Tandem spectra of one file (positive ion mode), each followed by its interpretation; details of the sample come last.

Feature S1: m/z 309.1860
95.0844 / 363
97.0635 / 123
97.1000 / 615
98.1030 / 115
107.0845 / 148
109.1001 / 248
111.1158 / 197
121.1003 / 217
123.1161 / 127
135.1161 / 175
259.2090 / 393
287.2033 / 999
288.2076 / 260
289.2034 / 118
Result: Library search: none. No formula scored well. Small ions: 111.1158 C8H15+, 97.1000 C7H13+. tR 8.7 min.

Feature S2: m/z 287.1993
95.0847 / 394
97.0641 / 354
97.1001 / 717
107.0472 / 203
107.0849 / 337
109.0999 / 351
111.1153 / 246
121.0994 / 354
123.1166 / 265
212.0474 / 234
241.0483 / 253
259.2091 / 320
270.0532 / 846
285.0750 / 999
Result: Ion formula probably C19H27O2+. This ion alone may not settle the call. Some main peaks are unassigned, so the spectrum may be mixed. tR 8.7 min.

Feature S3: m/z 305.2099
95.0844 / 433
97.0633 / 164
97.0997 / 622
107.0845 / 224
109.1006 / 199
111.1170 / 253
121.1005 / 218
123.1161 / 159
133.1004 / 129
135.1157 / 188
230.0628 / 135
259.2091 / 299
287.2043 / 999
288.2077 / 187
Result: Ion formula probably C19H29O3+. A better scan would help confirm this. tR 8.7 min.
Assigned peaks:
  135.1157 = C10H15+
  123.1161 = C9H15+
  121.1005 = C9H13+
  111.1170 = C8H15+
  109.1006 = C8H13+
  107.0845 = C8H11+
  97.0997 = C7H13+
  97.0633 = C6H9O+
  95.0844 = C7H11+

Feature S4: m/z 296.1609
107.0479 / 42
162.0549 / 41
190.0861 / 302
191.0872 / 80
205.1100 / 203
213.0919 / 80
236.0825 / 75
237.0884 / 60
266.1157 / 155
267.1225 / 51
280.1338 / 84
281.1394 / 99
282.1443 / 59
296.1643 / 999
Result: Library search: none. Ranked ion formulas (unconfirmed): C19H22NO2+ (85% of fragment height). Top candidate: [M+H]+ of C19H21NO2. If C19H22NO2+: fragment formulas: 282.1443 C18H20NO2+, 280.1338 C18H18NO2+, 266.1157 C17H16NO2+, 237.0884 C16H13O2+, 213.0919 C14H13O2+, 190.0861 C11H12NO2+, 162.0549 C9H8NO2+, 107.0479 C7H7O+. Losses from the precursor: C3H9N to 237.0884. tR 8.9 min.

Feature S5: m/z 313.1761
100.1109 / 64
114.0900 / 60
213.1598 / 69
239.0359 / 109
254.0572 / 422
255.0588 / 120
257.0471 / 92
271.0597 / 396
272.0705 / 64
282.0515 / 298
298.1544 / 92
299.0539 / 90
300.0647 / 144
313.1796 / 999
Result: Ion formula probably C18H26NaO3+. This ion alone may not settle the call. Some main peaks are unassigned, so the spectrum may be mixed. tR 8.9 min.

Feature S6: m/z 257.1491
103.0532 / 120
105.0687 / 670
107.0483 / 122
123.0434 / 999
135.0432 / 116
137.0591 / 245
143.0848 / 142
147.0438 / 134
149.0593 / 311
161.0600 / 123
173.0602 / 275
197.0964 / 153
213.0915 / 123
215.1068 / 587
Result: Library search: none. Ranked ion formulas (unconfirmed): C17H21O2+ (100% of fragment height). tR 9.1 min.

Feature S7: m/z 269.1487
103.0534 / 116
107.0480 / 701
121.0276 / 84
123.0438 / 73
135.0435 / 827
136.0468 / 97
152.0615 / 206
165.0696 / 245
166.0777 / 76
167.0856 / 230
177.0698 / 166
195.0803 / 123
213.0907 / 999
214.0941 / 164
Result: Ion formula probably C18H21O2+. A better scan would help confirm this. tR 9.2 min.
Assigned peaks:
  213.0907 = C14H13O2+ loss of C4H8
  195.0803 = C14H11O+ loss of C4H10O
  167.0856 = C13H11+
  165.0696 = C13H9+
  135.0435 = C8H7O2+
  123.0438 = C7H7O2+
  121.0276 = C7H5O2+
  107.0480 = C7H7O+
  103.0534 = C8H7+

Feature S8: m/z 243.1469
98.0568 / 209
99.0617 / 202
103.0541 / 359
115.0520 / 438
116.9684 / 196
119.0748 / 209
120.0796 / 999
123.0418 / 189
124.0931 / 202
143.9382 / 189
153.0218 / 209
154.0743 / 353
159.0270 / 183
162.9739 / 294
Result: Ion formula C15H19N2O+; adduct and structure open. A better scan would help confirm this. Some main peaks are unassigned, so the spectrum may be mixed. tR 9.3 min.

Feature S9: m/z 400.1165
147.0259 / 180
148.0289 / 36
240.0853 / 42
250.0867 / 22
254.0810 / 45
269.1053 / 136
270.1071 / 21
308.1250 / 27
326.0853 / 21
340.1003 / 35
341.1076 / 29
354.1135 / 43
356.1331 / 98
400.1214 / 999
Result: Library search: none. Ranked ion formulas (unconfirmed): C21H22NO5S+ (93% of fragment height). Losses from the precursor: CH2O2 to 354.1135. tR 9.5 min.

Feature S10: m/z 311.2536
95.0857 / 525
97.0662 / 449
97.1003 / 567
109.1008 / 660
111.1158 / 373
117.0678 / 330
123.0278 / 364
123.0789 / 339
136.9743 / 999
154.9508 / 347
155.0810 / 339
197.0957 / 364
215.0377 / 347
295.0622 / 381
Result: Ion formula probably C19H35O3+. A better scan would help confirm this. Some main peaks are unassigned, so the spectrum may be mixed. tR 9.7 min.

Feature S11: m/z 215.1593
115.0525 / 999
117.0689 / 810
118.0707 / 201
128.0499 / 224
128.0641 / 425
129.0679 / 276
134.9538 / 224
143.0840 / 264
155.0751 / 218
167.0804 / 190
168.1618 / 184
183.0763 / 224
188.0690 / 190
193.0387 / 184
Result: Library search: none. No formula scored well. tR 9.7 min.

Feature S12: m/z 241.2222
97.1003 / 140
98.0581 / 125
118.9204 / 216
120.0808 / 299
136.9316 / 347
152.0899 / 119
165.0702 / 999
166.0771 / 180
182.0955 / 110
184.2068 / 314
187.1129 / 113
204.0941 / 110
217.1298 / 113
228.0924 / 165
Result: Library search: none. No formula scored well. tR 9.9 min.

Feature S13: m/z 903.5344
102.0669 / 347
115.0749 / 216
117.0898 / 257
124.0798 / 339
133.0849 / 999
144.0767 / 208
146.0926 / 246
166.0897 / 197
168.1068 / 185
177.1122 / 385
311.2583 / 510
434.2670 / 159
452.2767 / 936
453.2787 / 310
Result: A weak lead: LPE 16:1, C21H42NO7P, [2M+H]+. This ion alone may not settle the call. tR 9.9 min.
Assigned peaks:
  117.0898 = C6H13O2+
  115.0749 = C6H11O2+

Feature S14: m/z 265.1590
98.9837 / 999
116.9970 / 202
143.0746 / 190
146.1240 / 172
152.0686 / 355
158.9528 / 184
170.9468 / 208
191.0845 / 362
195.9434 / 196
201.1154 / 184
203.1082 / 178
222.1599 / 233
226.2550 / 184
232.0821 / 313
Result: Ion formula probably C14H26NaOS+. This ion alone may not settle the call. Some main peaks are unassigned, so the spectrum may be mixed. tR 10.0 min.

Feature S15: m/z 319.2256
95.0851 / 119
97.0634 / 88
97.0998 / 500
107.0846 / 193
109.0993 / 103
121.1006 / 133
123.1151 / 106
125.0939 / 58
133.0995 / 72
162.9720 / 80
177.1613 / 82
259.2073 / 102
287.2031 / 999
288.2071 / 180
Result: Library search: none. Ranked ion formulas (unconfirmed): C17H35O3S+ (89% of fragment height). Losses from the precursor: C2H4O2 to 259.2073. Small ions: 97.0998 C7H13+. tR 10.1 min.

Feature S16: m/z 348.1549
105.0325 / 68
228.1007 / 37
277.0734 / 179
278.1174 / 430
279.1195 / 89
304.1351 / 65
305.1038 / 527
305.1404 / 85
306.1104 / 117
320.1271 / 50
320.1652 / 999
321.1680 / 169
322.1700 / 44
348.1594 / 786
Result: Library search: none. Ranked ion formulas (unconfirmed): C19H23FNO4+ (88% of fragment height). Losses from the precursor: C3H6 to 306.1104. tR 10.6 min.

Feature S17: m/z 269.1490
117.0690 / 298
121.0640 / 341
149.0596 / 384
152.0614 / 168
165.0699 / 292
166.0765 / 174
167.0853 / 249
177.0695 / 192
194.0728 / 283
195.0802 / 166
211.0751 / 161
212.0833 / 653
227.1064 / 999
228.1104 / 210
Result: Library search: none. Ranked ion formulas (unconfirmed): C18H21O2+ (92% of fragment height). tR 10.7 min.

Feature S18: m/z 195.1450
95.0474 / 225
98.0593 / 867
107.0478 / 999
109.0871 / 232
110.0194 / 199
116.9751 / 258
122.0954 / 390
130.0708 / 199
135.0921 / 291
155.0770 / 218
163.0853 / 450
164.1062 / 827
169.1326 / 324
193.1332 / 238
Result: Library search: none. No formula scored well. tR 11.0 min.

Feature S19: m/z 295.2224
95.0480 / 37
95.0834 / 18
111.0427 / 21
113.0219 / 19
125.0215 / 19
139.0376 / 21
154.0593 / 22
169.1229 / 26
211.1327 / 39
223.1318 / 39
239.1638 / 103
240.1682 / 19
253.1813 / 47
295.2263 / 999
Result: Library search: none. Ranked ion formulas (unconfirmed): C18H31O3+ (80% of fragment height). tR 11.0 min.

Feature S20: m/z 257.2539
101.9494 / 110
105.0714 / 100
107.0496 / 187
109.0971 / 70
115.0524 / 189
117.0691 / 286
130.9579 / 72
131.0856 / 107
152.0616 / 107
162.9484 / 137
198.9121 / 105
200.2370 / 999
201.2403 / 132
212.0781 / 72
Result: Ion formula probably C15H33N2O+. A better scan would help confirm this. tR 11.0 min.

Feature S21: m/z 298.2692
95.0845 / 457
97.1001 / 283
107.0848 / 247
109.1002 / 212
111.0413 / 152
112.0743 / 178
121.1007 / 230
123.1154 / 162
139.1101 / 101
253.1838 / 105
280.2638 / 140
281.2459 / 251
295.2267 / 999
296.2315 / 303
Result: Ion formula C18H36NO2+; adduct and structure open. A better scan would help confirm this. tR 11.1 min.
Assigned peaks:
  281.2459 = C18H33O2+ loss of NH3
  280.2638 = C18H34NO+ loss of H2O
  139.1101 = C9H15O+
  123.1154 = C9H15+
  121.1007 = C9H13+
  112.0743 = C6H10NO+
  109.1002 = C8H13+
  107.0848 = C8H11+
  97.1001 = C7H13+
  95.0845 = C7H11+

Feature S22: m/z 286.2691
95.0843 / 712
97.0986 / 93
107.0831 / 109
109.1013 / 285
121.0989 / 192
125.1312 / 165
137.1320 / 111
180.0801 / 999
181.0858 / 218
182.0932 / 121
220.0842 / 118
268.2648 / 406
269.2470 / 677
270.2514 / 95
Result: Ion formula probably C17H36NO2+. tR 11.1 min.
Assigned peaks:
  269.2470 = C17H33O2+ loss of NH3
  268.2648 = C17H34NO+ loss of H2O
  137.1320 = C10H17+
  125.1312 = C9H17+
  121.0989 = C9H13+
  109.1013 = C8H13+
  107.0831 = C8H11+
  95.0843 = C7H11+

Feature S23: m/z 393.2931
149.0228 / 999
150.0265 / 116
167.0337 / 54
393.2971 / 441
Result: Likely formula C22H42O4 ([M+Na]+, ion C22H42NaO4+). tR 14.5 min.

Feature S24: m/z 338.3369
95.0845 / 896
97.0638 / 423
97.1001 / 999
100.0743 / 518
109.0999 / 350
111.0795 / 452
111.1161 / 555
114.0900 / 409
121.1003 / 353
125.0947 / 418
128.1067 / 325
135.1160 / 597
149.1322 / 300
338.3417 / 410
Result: A weak lead: FA 22:1 amide, C22H43NO, [M+H]+. tR 14.5 min.
Assigned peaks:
  338.3417 = precursor
  149.1322 = C11H17+
  135.1160 = C10H15+
  128.1067 = C7H14NO+
  125.0947 = C8H13O+
  121.1003 = C9H13+
  114.0900 = C6H12NO+
  111.1161 = C8H15+
  111.0795 = C7H11O+
  109.0999 = C8H13+
  100.0743 = C5H10NO+
  97.1001 = C7H13+
  97.0638 = C6H9O+
  95.0845 = C7H11+

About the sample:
Organism: Photorhabdus or Xenorhabdus
Instrument: impact
Preparation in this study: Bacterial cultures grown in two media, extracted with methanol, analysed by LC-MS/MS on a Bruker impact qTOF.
This injection: method: Bruker impact qTOF LC-MS/MS; material: bacterial culture extract; extract: methanol
Project: PhotoXeno Thai screen
